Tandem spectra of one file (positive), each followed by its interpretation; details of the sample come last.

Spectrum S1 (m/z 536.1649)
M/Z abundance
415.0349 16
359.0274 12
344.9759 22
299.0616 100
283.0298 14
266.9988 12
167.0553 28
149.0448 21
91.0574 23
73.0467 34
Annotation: Likely siloxane background ion. (p = 0.95). tR 1265 s. Collision energy 40.

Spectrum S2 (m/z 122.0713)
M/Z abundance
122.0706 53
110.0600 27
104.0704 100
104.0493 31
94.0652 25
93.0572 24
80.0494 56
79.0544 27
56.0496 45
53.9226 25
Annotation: Ion formula probably C6H8N3+. The call may need more than this one scan. The spectrum may be mixed. tR 1266 s. Collision energy 40.

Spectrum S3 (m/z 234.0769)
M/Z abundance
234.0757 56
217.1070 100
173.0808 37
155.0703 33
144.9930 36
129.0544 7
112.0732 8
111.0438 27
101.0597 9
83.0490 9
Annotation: Ion formula probably C7H17NNaO4S+. The spectrum may be mixed. tR 1267 s. Collision energy 40.

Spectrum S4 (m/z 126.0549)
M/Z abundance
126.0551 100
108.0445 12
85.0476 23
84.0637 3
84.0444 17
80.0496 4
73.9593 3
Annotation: Ion C6H8NO2+, likely [M+H]+ of C6H7NO2; structure open. (p = 0.94) The spectrum may be mixed. tR 1269 s. Collision energy 40.
Assigned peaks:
  80.0496 = C5H6N+
  84.0444 = C4H6NO+
  108.0445 = C6H6NO+
  126.0551 = C6H8NO2+ (precursor)
Ranked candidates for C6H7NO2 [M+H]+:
  1-(3-hydroxy-1H-pyrrol-2-yl)ethanone, CC(=O)c1[nH]ccc1O, p=6%
  1-(5-hydroxy-1H-pyrrol-2-yl)ethanone, CC(=O)c1ccc(O)[nH]1, p=5%
  CC(=O)c1cc[nH]c1O (in silico), p=3%
  other, p=86%

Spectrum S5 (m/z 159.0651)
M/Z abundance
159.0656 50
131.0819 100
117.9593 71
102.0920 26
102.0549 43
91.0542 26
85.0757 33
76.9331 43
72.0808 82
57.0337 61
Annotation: Ion formula probably C7H11O4+. tR 1271 s. Collision energy 40.

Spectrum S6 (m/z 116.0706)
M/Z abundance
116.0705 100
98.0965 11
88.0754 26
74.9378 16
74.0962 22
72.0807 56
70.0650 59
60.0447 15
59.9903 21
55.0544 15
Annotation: Ion formula probably C5H10NO2+. The call may need more than this one scan. (p = 0.84). tR 1272 s. Collision energy 40.
Assigned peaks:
  55.0544 = C4H7+
  60.0447 = C2H6NO+
  70.0650 = C4H8N+
  72.0807 = C4H10N+
  88.0754 = C4H10NO+
  116.0705 = C5H10NO2+ (precursor)
Ranked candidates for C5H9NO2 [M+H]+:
  Proline, O=C(O)C1CCCN1, p=50%
  other, p=50%

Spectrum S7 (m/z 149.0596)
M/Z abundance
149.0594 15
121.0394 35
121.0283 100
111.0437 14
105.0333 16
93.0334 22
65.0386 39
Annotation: Precursor loses C2H4 to 121.0283. Low-mass fragments fit 93.0334 C6H5O+, 65.0386 C5H5+. The spectrum may be mixed. tR 1276 s. Collision energy 40.

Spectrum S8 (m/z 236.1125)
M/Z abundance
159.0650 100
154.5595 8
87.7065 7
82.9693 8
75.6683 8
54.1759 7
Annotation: Composition C9H18NO6+; not identified further. This scan alone may not settle the call. (p = 0.96). tR 1278 s. Collision energy 40.
Assigned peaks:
  159.0650 = C7H11O4+
Ranked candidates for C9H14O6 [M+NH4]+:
  triacetin, CC(=O)OCC(COC(C)=O)OC(C)=O, p=43%
  dimethyl 3-acetyloxypentanedioate, COC(=O)CC(CC(=O)OC)OC(C)=O, p=3%
  other, p=54%

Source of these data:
Acquired on: Thermo Q Exactive HF-X Orbitrap
Method: data-dependent MS/MS, positive mode
Run type: pooled QC
Sample metadata: chromatography: HILIC; SeQuant ZIC- pHILIC (150 x 2.1mm,5um); material: Brain
Data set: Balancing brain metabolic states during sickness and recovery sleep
